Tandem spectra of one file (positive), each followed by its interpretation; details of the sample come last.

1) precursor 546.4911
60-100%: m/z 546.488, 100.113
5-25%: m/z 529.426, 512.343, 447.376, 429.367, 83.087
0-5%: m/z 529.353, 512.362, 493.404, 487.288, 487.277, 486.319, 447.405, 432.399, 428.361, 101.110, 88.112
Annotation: Fragments with one fitting formula: 100.113 C6H14N+, 83.087 C6H11+. Candidate ion formulas, none certain: C35H64NO3+ (score 0.40, explains 36%). It comes off at 3.6 min.

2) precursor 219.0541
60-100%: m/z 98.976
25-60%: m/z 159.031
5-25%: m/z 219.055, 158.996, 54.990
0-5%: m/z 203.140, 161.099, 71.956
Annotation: Likely metal adduct ion. Confidence 0.60. It comes off at 3.6 min.

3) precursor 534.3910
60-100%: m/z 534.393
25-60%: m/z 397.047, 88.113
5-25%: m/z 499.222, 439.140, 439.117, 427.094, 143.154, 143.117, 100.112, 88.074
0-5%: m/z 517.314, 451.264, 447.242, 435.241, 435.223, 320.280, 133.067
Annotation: Fragments with one fitting formula: 143.154 C8H19N2+, 100.112 C6H14N+, 88.113 C5H14N+. It comes off at 3.7 min.

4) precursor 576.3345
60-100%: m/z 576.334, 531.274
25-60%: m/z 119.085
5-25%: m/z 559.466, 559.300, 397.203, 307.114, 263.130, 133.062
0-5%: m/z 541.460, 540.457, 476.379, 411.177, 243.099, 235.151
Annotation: Neutral losses: C2H7N to 531.274. Fragments with one fitting formula: 119.085 C9H11+. It comes off at 3.5 min.

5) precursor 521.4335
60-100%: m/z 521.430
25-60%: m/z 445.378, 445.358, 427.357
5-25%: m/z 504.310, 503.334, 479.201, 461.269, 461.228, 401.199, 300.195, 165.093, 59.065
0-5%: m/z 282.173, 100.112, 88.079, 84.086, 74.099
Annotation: Tentative composition C31H57N2O4+. Confidence 0.51. It comes off at 3.6 min.
Peak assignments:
- 521.430: C31H57N2O4+ precursor
- 445.378: C28H49N2O2+ loss of C3H8O2
- 427.357: C29H47O2+ loss of C2H10N2O2
- 100.112: C6H14N+

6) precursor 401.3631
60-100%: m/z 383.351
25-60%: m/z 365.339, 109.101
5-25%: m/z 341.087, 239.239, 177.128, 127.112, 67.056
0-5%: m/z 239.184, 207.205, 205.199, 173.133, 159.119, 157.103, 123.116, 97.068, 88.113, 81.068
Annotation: Tentative composition C24H49O4+. This ion alone may not settle the call. Confidence 0.68. It comes off at 3.6 min.
Peak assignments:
- 383.351: C24H47O3+ loss of H2O
- 177.128: C12H17O+
- 173.133: C13H17+
- 127.112: C8H15O+
- 109.101: C8H13+

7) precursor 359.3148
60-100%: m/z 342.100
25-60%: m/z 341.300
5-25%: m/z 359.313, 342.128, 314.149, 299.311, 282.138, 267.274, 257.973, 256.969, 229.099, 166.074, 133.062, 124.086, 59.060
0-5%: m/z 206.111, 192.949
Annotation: Composition C21H43O4+; not identified further. This scan alone may not settle the call. It comes off at 3.7 min.

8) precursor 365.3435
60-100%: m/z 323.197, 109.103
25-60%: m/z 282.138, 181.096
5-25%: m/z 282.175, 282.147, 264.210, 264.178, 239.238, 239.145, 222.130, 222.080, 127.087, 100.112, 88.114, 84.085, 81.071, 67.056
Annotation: Tentative composition C24H45O2+. It comes off at 3.6 min.

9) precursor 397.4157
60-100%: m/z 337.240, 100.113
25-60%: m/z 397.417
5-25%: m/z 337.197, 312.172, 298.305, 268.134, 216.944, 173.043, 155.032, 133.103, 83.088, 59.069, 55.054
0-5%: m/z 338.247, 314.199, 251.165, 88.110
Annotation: Fragments with one fitting formula: 100.113 C6H14N+, 55.054 C4H7+. It comes off at 3.7 min.

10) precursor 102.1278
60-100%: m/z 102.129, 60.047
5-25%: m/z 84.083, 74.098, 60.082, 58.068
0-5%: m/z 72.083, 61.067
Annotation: Tentative composition C6H16N+. It comes off at 3.6 min.

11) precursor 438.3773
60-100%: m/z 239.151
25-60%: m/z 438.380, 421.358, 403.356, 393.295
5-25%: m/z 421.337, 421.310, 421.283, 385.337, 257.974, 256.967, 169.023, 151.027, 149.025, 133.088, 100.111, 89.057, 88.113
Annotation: Fragments with one fitting formula: 100.111 C6H14N+, 88.113 C5H14N+. It comes off at 3.5 min.

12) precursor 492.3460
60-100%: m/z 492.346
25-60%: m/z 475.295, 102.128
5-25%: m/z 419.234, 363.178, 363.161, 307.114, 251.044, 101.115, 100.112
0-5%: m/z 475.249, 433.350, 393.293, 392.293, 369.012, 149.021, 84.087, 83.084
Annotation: Fragments with one fitting formula: 102.128 C6H16N+, 100.112 C6H14N+. It comes off at 3.7 min.

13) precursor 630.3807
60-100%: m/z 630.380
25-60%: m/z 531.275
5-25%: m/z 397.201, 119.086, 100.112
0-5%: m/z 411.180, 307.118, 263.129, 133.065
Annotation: Fragments with one fitting formula: 119.086 C9H11+, 100.112 C6H14N+. Candidate ion formulas, none certain: C39H52NO6+ (score 0.17, explains 96%); C32H57NO9P+ (score 0.12, explains 100%). It comes off at 3.5 min.

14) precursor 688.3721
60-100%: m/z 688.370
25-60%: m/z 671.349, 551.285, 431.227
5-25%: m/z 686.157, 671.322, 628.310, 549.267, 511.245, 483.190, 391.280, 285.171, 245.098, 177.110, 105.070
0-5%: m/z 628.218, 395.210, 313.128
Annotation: No confident match or formula. It comes off at 3.6 min.

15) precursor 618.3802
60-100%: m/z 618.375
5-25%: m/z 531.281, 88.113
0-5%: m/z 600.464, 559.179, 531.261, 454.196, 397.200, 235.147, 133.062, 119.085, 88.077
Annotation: Fragments with one fitting formula: 88.113 C5H14N+, 88.077 C4H10NO+. It comes off at 3.5 min.

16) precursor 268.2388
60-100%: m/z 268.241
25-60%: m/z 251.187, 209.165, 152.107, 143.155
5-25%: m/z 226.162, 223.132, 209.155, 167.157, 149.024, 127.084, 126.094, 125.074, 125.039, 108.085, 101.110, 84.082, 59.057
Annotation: Neutral losses: C3H9N to 209.165. Fragments with one fitting formula: 143.155 C8H19N2+, 84.082 C5H10N+. Often a marker: 84.082 (lysine or pipecolate immonium); isomers are possible. It comes off at 3.6 min.

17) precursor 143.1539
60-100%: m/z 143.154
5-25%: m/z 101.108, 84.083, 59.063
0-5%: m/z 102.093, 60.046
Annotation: Ion C8H19N2+, likely [M+H]+ of C8H18N2; structure open. It comes off at 3.6 min.

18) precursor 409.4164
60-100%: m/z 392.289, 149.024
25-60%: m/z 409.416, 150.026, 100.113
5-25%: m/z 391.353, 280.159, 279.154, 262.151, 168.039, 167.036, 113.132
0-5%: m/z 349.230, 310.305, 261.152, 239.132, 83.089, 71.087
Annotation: Fragments with one fitting formula: 113.132 C8H17+, 100.113 C6H14N+. It comes off at 3.6 min.

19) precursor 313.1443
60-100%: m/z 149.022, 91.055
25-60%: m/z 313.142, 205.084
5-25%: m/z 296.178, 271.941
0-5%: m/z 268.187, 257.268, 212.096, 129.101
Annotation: Composition C19H21O4+; not identified further. This scan alone may not settle the call. It comes off at 3.7 min.

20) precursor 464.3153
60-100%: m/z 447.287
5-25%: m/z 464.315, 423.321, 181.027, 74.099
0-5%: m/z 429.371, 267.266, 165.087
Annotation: Neutral losses: NH3 to 447.287. Candidate ion formulas, none certain: C25H42N3O5+ (score 0.14, explains 66%). It comes off at 3.7 min.

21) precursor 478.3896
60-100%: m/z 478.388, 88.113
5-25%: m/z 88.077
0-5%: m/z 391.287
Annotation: Tentative composition C29H52NO4+. Confidence 0.71. It comes off at 3.5 min.
Peak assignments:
- 478.388: C29H52NO4+ precursor
- 88.113: C5H14N+
- 88.077: C4H10NO+

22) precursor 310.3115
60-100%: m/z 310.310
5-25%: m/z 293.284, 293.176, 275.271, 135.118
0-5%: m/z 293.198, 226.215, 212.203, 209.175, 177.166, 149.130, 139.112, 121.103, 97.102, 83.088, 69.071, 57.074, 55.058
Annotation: Likely the lipid FA 20:1 amide (C20H39NO, [M+H]+). It comes off at 3.6 min.

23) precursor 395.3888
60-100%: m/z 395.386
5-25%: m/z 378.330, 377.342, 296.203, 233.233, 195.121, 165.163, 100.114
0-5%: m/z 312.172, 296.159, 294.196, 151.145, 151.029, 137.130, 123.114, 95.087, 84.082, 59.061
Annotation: Fragments with one fitting formula: 59.061 C2H7N2+. It comes off at 3.7 min.

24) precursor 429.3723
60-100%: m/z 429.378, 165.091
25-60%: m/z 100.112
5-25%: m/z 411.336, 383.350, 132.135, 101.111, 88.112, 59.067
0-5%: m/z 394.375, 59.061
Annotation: Tentative composition C29H49O2+. This scan alone may not settle the call. Confidence 0.84. It comes off at 3.6 min.
Peak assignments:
- 429.378: C29H49O2+ precursor
- 165.091: C10H13O2+

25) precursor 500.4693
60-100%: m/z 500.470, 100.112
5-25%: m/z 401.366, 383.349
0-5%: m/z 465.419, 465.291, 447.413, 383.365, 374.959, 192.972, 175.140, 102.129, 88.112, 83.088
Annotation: Candidate ion formulas, none certain: C30H62NO4+ (score 0.74, explains 56%). If C30H62NO4+: assigned ions: 100.112 C6H14N+, 88.112 C5H14N+. It comes off at 3.6 min.

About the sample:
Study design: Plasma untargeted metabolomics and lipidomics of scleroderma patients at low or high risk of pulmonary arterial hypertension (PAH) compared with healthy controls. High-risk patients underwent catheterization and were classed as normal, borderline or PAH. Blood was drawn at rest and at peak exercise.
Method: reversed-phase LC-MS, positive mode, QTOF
Run type: pooled QC
Project: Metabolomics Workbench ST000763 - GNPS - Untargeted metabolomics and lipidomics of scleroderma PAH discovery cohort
